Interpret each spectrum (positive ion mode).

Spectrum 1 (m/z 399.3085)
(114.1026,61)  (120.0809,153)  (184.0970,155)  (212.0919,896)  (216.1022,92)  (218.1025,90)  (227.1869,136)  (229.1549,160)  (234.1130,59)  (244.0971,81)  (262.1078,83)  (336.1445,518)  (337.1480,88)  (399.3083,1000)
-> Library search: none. No confident formula. Small ions: 120.0809 C8H10N+, 114.1026 C5H12N3+. RT = 2.9 min

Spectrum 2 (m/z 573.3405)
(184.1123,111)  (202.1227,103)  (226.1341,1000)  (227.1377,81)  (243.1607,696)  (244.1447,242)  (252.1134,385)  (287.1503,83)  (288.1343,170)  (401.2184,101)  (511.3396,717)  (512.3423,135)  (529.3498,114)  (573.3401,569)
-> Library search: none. No confident formula. Mass differences fit CO2 to 529.3498. RT = 3.4 min

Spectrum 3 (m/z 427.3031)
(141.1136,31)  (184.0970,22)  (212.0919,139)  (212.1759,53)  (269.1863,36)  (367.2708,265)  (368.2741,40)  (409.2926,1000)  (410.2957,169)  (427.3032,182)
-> [M+H]+ of C20H38N6O4; probably leupeptin, CC(=O)NC(CC(C)C)C(=O)NC(CC(C)C)C(=O)NC(C=O)CCCNC(=N)N or a near isomer. Confidence 0.85. RT = 3.1 min.
Annotated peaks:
- 427.3032 C20H39N6O4+ (precursor)
- 409.2926 C20H37N6O3+ (loss of H2O)
- 367.2708 C19H35N4O3+ (loss of CH4N2O)
- 212.1759 C11H22N3O+
- 212.0919 C10H14NO4+
Structure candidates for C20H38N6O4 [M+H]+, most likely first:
- 85% leupeptin, CC(=O)NC(CC(C)C)C(=O)NC(CC(C)C)C(=O)NC(C=O)CCCNC(=N)N
- 4% Acetyl-leucyl-isoleucyl-argininal, CCC(C)C(NC(=O)C(CC(C)C)NC(C)=O)C(=O)NC(C=O)CCCNC(=N)N
- 11% something else

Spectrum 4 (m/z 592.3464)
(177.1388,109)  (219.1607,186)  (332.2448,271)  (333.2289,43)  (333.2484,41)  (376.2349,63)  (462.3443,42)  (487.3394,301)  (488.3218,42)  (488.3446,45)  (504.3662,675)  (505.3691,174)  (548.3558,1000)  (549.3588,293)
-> Best ion formula, uncertain: C28H46N7O7+. Another ion of the same compound would help confirm this. Confidence 0.57. RT = 2.4 min.
Annotated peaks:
- 548.3558 C27H46N7O5+ (loss of CO2)
- 504.3662 C26H46N7O3+ (loss of C2O4)
- 487.3394 C26H43N6O3+
- 462.3443 C25H44N5O3+
- 219.1607 C12H19N4+
- 177.1388 C11H17N2+

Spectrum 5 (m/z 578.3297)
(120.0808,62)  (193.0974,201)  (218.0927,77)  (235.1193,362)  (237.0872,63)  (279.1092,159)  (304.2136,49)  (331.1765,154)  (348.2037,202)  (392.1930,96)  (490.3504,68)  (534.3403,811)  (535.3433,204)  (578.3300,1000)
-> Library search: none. No confident formula. Mass differences fit CO2 to 534.3403. Small ions: 120.0808 C8H10N+. RT = 3.3 min

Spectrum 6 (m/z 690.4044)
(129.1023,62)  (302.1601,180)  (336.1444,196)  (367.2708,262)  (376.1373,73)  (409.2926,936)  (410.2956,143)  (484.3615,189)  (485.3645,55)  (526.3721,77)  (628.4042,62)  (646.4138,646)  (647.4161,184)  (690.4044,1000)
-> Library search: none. Ranked ion formulas (unconfirmed): C38H60NO8S+ (88% of fragment height). Mass differences fit CO2 to 646.4138. Small ions: 129.1023 C6H13N2O+. RT = 2.9 min

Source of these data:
Organism: Streptomyces sp. BK038
Acquired on: Q Exactive
Extract: methanol-water (1:1)
Medium: R2A
Method: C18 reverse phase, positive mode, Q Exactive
Strain: Streptomyces sp. BK038
Material: culture supernatant
Project: Populus trees 153 microbial isolates
Tags: Populus tree, Plant-microbiome
